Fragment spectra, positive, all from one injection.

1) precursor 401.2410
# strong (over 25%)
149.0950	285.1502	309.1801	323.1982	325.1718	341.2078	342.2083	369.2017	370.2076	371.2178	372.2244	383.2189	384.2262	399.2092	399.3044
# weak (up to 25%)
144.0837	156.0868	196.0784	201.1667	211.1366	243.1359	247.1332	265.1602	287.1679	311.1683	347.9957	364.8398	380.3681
Best ion formula, uncertain: C18H33N4O6+. This spectrum alone may not be enough to confirm it. Eluted at 4.5 min.

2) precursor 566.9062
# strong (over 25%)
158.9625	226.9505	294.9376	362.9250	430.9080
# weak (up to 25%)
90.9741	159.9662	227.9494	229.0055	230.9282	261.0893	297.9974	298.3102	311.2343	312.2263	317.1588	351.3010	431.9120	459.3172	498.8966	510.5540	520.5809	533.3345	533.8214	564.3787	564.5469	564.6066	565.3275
Likely inorganic or metal-containing ion. Eluted at 11.6 min.

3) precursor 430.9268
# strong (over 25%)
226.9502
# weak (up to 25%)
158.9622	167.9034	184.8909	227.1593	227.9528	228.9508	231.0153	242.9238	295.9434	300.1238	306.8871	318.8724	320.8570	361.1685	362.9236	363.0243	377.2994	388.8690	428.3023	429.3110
Likely inorganic or metal-containing ion. Eluted at 10.9 min.

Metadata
Source: Cyanobacteria
Acquired on: maXis
Preparation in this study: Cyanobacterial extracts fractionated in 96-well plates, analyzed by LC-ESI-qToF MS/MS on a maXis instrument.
Sample metadata: method: LC-ESI-qToF MS/MS, maXis
Study: Cyanobacteria
